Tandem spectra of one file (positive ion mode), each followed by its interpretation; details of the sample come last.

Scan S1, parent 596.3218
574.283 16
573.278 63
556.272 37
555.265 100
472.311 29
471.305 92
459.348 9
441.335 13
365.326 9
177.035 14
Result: The ion is C29H51NNaO8S+. A better scan would help confirm this. Some main peaks are unassigned, so the spectrum may be mixed. It comes off at 5.4 min.

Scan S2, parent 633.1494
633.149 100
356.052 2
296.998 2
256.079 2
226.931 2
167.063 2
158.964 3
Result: Likely siloxane background ion. A better scan would help confirm this. Estimated probability 0.93. It comes off at 8.2 min.

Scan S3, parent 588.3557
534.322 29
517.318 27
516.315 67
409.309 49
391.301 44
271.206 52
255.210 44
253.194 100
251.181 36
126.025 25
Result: Mass differences fit 3 H2O to 534.322. No formula scored well. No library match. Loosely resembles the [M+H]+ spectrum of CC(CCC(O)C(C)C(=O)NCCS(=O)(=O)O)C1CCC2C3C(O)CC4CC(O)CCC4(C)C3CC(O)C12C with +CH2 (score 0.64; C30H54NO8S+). It comes off at 4.5 min.

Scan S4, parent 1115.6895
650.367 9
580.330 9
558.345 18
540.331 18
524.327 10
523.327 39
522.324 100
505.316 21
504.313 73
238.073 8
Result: The ion is C58H103N2O14S2+. Some main peaks are unassigned, so the spectrum may be mixed. It comes off at 5.0 min.

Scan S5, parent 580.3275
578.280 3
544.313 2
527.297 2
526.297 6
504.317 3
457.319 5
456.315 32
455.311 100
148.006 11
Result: C29H51NNaO7S+; most likely C29H51NO7S as [M+Na]+. No structure assigned. Estimated probability 0.84. It comes off at 4.7 min.
Assigned peaks: m/z 148.006 C4H6NO3S+
Ranked candidates for C29H51NO7S [M+Na]+: 0.06 CC(CCCC(C)C1CCC2C3C(O)CC4CC(O)CCC4(C)C3CC(O)C12C)C(=O)NCCS(=O)(=O)O; 0.04 CC(CCCC(C)C1C(O)CC2C3C(O)CC4CC(O)CCC4(C)C3CCC21C)C(=O)NCCS(=O)(=O)O (in silico); 0.03 CC(CCC(O)C(C)C1CCC2C3CCC4CC(O)CCC4(C)C3CC(O)C12C)C(=O)NCCS(=O)(=O)O (in silico); 0.87 not listed

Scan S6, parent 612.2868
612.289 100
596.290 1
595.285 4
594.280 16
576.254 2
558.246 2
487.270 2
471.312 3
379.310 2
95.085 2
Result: Mass differences fit H2O to 594.280. Fragments with one fitting formula: 95.085 C7H11+. Ranked ion formulas (unconfirmed): C32H42N3O9+ (score 0.09, explains 75%). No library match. It comes off at 4.3 min.

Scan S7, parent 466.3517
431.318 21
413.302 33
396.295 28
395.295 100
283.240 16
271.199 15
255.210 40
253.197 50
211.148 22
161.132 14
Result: Ion formula probably C27H48NO5+. Class: Steroids and steroid derivatives. Estimated probability 0.79. It comes off at 5.5 min.
Assigned peaks: m/z 161.132 C12H17+; m/z 211.148 C16H19+; m/z 255.210 C19H27+; m/z 395.295 C27H39O2+ loss of H9NO3; m/z 413.302 C27H41O3+ loss of 2 H2O + NH3; m/z 431.318 C27H43O4+ loss of H2O + NH3

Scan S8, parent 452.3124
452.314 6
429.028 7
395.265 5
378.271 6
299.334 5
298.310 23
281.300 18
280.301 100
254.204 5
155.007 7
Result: Probably LPE O-17:1, C22H46NO6P, as [M+H]+. A better scan would help confirm this. Estimated probability 0.84. It comes off at 6.2 min.
Assigned peaks: m/z 280.301 C19H38N+ loss of C3H9O6P; m/z 298.310 C19H40NO+ loss of C3H7O5P; m/z 452.314 C22H47NO6P+ precursor

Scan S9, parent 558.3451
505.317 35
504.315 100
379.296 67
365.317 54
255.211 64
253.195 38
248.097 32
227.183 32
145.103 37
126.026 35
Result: [M+H]+ of C29H51NO7S; a weak lead is CC(CCCC(C)C1CCC2C3C(O)CC4CC(O)CCC4(C)C3CC(O)C12C)C(=O)NCCS(=O)(=O)O or something close to it. Estimated probability 0.51. It comes off at 5.2 min.
Assigned peaks: m/z 227.183 C14H27S+; m/z 248.097 C10H18NO4S+; m/z 253.195 C19H25+; m/z 365.317 C27H41+ loss of C2H11NO7S; m/z 379.296 C27H39O+ loss of C2H13NO6S; m/z 504.315 C29H46NO4S+ loss of 3 H2O
Ranked candidates for C29H51NO7S [M+H]+: 0.06 CC(CCC(O)C(C)C1CCC2C3CCC4CC(O)CCC4(C)C3CC(O)C12C)C(=O)NCCS(=O)(=O)O (in silico); 0.04 CC(CCC(O)C(C)C1CCC2C3C(O)CC4CC(O)CCC4(C)C3CCC12C)C(=O)NCCS(=O)(=O)O (in silico); 0.03 CC(CCCC(C)C1CCC2C3C(O)CC4CC(O)CCC4(C)C3CC(O)C12C)C(=O)NCCS(=O)(=O)O; 0.87 not listed

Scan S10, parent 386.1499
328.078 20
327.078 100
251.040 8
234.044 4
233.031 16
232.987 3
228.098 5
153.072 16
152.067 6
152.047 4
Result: [M+NH4]+ of C21H21O4P; best candidate, uncertain: 2-Isopropylphenyl diphenyl phosphate, CC(C)c1ccccc1OP(=O)(Oc1ccccc1)Oc1ccccc1. Estimated probability 0.54. It comes off at 6.2 min.
Assigned peaks: m/z 327.078 C18H16O4P+ loss of C3H9N
Ranked candidates for C21H21O4P [M+NH4]+: 0.54 2-Isopropylphenyl diphenyl phosphate, CC(C)c1ccccc1OP(=O)(Oc1ccccc1)Oc1ccccc1; 0.04 diphenyl (4-propan-2-ylphenyl) phosphate, CC(C)c1ccc(OP(=O)(Oc2ccccc2)Oc2ccccc2)cc1; 0.42 not listed

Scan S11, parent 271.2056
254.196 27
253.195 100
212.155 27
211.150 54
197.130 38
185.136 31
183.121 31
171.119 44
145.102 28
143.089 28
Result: The ion is C19H27O+. Some main peaks are unassigned, so the spectrum may be mixed. It comes off at 5.7 min.

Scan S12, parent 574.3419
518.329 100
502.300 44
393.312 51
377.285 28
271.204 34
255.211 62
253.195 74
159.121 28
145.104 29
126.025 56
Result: Likely CC(CCC(O)C(C)C(=O)NCCS(=O)(=O)O)C1CCC2C3C(O)CC4CC(O)CCC4(C)C3CC(O)C12C or a close isomer (C29H51NO8S, [M+H]+). Estimated probability 0.80. It comes off at 5.2 min.
Assigned peaks: m/z 145.104 C8H17S+; m/z 159.121 C9H19S+; m/z 253.195 C19H25+; m/z 271.204 C19H27O+; m/z 393.312 C28H41O+ loss of CH11NO7S; m/z 502.300 C29H44NO4S+ loss of H8O4

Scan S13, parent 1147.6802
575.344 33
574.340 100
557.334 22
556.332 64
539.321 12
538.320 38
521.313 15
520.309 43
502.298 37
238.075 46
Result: The ion is C58H103N2O16S2+. Some main peaks are unassigned, so the spectrum may be mixed. It comes off at 4.4 min.

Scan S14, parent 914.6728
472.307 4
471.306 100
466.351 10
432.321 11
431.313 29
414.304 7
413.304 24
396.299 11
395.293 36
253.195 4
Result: C54H92NO10+; most likely C27H44O5 as [2M+NH4]+. No structure assigned. Another ion of the same compound would help confirm this. Estimated probability 0.89. It comes off at 5.5 min.
Assigned peaks: m/z 253.195 C19H25+; m/z 395.293 C27H39O2+; m/z 413.304 C27H41O3+; m/z 431.313 C27H43O4+; m/z 466.351 C27H48NO5+

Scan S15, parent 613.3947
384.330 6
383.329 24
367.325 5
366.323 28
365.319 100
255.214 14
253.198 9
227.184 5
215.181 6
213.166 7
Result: Ion formula probably C33H57O10+. A better scan would help confirm this. Some main peaks are unassigned, so the spectrum may be mixed. It comes off at 5.2 min.

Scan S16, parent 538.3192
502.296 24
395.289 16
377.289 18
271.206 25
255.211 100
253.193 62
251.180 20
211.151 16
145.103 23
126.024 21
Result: The ion is C29H48NO6S+. A better scan would help confirm this. Estimated probability 0.95. It comes off at 4.0 min.
Assigned peaks: m/z 145.103 C8H17S+; m/z 211.151 C13H23S+; m/z 253.193 C19H25+; m/z 255.211 C19H27+; m/z 502.296 C29H44NO4S+ loss of 2 H2O

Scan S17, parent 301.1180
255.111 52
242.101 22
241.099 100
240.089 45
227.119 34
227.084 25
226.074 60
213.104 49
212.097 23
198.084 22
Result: C16H17N2O4+; most likely C16H16N2O4 as [M+H]+. No structure assigned. Estimated probability 0.77. It comes off at 3.7 min.
Assigned peaks: m/z 227.119 C14H15N2O+ loss of C2H2O3; m/z 241.099 C14H13N2O2+ loss of C2H4O2; m/z 255.111 C15H15N2O2+ loss of CH2O2

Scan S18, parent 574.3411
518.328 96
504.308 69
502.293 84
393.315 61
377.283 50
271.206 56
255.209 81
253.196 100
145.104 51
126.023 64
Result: Likely CC(CCC(O)C(C)C(=O)NCCS(=O)(=O)O)C1CCC2C3C(O)CC4CC(O)CCC4(C)C3CC(O)C12C or a close isomer (C29H51NO8S, [M+H]+). Estimated probability 0.75. It comes off at 4.9 min.
Assigned peaks: m/z 145.104 C8H17S+; m/z 255.209 C19H27+; m/z 271.206 C19H27O+

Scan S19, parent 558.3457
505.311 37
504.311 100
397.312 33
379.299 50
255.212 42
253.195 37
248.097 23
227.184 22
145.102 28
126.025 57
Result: [M+H]+ of C29H51NO7S; a weak lead is CC(CCCC(C)C1CCC2C3C(O)CC4CC(O)CCC4(C)C3CC(O)C12C)C(=O)NCCS(=O)(=O)O or something close to it. Estimated probability 0.51. It comes off at 5.2 min.
Assigned peaks: m/z 145.102 C11H13+; m/z 227.184 C14H27S+; m/z 253.195 C19H25+; m/z 504.311 C29H46NO4S+ loss of 3 H2O
Ranked candidates for C29H51NO7S [M+H]+: 0.06 CC(CCC(O)C(C)C1CCC2C3CCC4CC(O)CCC4(C)C3CC(O)C12C)C(=O)NCCS(=O)(=O)O (in silico); 0.04 CC(CCC(O)C(C)C1CCC2C3C(O)CC4CC(O)CCC4(C)C3CCC12C)C(=O)NCCS(=O)(=O)O (in silico); 0.03 CC(CCCC(C)C1CCC2C3C(O)CC4CC(O)CCC4(C)C3CC(O)C12C)C(=O)NCCS(=O)(=O)O; 0.87 not listed

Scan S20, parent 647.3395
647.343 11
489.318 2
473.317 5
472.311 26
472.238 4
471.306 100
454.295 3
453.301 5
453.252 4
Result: Ion formula probably C32H55O11S+. A better scan would help confirm this. Estimated probability 0.78. It comes off at 5.2 min.
Assigned peaks: m/z 471.306 C29H43O5+ loss of C3H12O6S

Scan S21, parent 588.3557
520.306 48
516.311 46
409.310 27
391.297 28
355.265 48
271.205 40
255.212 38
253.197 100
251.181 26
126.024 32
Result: No formula scored well. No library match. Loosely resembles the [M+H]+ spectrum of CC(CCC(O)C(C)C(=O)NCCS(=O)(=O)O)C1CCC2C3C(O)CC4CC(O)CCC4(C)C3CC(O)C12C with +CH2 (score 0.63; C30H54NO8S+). It comes off at 4.6 min.

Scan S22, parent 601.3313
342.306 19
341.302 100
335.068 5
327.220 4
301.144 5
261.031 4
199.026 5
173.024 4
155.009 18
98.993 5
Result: Probably LPI 18:0, C27H53O12P, as [M+H]+. Estimated probability 0.75. It comes off at 6.7 min.
Assigned peaks: m/z 155.009 C3H8O5P+; m/z 301.144 C18H21O4+; m/z 341.302 C21H41O3+

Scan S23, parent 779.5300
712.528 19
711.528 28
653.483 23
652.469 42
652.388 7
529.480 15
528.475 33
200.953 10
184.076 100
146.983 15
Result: Ion formula probably C43H76N2O8P+. Estimated probability 0.52. It comes off at 8.3 min.
Assigned peaks: m/z 146.983 C4H4O4P+; m/z 184.076 C12H10NO+; m/z 528.475 C35H62NO2+; m/z 652.469 C37H67NO6P+ loss of C6H9NO2; m/z 712.528 C40H75NO7P+ loss of C3HNO

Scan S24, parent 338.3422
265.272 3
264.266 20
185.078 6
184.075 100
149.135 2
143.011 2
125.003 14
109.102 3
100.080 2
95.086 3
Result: Ranked ion formulas (unconfirmed): C22H44NO+ (score 0.80, explains 53%). If right, neutral C22H43NO, [M+H]+. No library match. It comes off at 8.2 min.

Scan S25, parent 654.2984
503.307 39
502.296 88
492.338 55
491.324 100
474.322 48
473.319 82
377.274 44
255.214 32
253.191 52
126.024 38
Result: The ion is C29H52NO11S2+. A better scan would help confirm this. Estimated probability 0.92. It comes off at 3.7 min.
Assigned peaks: m/z 255.214 C16H31S+; m/z 492.338 C25H50NO6S+ loss of C4H2O5S; m/z 503.307 C26H47O7S+ loss of C3H5NO4S

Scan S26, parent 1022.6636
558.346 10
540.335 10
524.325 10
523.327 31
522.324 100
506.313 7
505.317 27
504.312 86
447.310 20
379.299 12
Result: Ion formula probably C56H93N3NaO12+. Another ion of the same compound would help confirm this. Some main peaks are unassigned, so the spectrum may be mixed. It comes off at 4.9 min.

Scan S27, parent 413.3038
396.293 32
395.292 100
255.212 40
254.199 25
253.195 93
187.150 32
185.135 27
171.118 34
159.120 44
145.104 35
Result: The ion is C27H41O3+. A better scan would help confirm this. Some main peaks are unassigned, so the spectrum may be mixed. It comes off at 5.1 min.

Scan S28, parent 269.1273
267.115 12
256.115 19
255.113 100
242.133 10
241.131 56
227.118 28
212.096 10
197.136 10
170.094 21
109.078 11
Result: Mass differences fit CO to 241.131, C2H2O to 227.118. No formula scored well. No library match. It comes off at 3.7 min.

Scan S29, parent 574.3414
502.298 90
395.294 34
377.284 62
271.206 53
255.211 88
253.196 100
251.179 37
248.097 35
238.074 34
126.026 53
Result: Likely CC(CCC(O)C(C)C(=O)NCCS(=O)(=O)O)C1CCC2C3C(O)CC4CC(O)CCC4(C)C3CC(O)C12C or a close isomer (C29H51NO8S, [M+H]+). Estimated probability 0.86. It comes off at 5.1 min.
Assigned peaks: m/z 238.074 C8H16NO5S+; m/z 248.097 C10H18NO4S+; m/z 251.179 C19H23+; m/z 255.211 C19H27+; m/z 271.206 C19H27O+; m/z 502.298 C29H44NO4S+ loss of H8O4

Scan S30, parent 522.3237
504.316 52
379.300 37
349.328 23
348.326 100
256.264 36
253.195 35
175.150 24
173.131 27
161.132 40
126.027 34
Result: Ion formula probably C29H48NO5S+. Estimated probability 0.81. It comes off at 4.4 min.
Assigned peaks: m/z 161.132 C12H17+; m/z 173.131 C13H17+; m/z 175.150 C10H23S+; m/z 253.195 C19H25+; m/z 256.264 C16H34NO+; m/z 348.326 C23H42NO+ loss of C6H6O4S; m/z 504.316 C29H46NO4S+ loss of H2O

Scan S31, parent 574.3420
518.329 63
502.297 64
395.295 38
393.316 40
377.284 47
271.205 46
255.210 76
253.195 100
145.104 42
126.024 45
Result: Likely CC(CCC(O)C(C)C(=O)NCCS(=O)(=O)O)C1CCC2C3C(O)CC4CC(O)CCC4(C)C3CC(O)C12C or a close isomer (C29H51NO8S, [M+H]+). Estimated probability 0.83. It comes off at 5.2 min.
Assigned peaks: m/z 145.104 C8H17S+; m/z 253.195 C19H25+; m/z 255.210 C19H27+; m/z 271.205 C19H27O+; m/z 502.297 C29H44NO4S+ loss of H8O4

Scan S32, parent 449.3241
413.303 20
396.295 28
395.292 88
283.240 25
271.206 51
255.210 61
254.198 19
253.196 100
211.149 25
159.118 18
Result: The ion is C27H45O5+. Estimated probability 1.00. It comes off at 5.0 min.
Assigned peaks: m/z 211.149 C16H19+; m/z 255.210 C19H27+ loss of C8H18O5; m/z 271.206 C19H27O+ loss of C8H18O4; m/z 283.240 C21H31+ loss of C6H14O5; m/z 395.292 C27H39O2+ loss of 3 H2O; m/z 413.303 C27H41O3+ loss of 2 H2O
Ranked candidates: 0.17 CC(CCC(O)C(C)C1C(O)CC2C3C(O)CC4CC(O)CCC4(C)C3CCC21C)C(=O)O as [M+H-H2O]+; 0.09 CC(CCC(O)C(C)C1CCC2C3C(O)CC4CC(O)CCC4(C)C3CC(O)C12C)C(=O)O as [M+H-H2O]+; 0.03 CC1CCC(C(C)C2CCC3C4C(O)CC5CC(O)CCC5(C)C4CC(O)C23C)OC1=O as [M+H]+; 0.03 CC(CCC(O)C(C)C(=O)O)C1C(O)CC2C3C(O)CC4CC(O)CCC4(C)C3CCC21C as [M+H-H2O]+; 0.68 not listed

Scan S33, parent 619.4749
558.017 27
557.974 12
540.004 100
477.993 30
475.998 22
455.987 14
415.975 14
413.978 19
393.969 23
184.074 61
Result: The ion is C33H68N2O6P+. Some main peaks are unassigned, so the spectrum may be mixed. It comes off at 7.0 min.

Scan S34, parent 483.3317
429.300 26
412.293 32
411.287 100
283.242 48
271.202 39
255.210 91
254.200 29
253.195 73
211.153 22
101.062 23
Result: C27H47O7+; most likely C27H46O7 as [M+H]+. No structure assigned. It comes off at 4.5 min.

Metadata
Source given for the study: animalia
MS platform: maXis
Preparation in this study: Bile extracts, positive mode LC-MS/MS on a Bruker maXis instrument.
Method: positive mode LC-MS/MS, maXis
Material: bile
Study: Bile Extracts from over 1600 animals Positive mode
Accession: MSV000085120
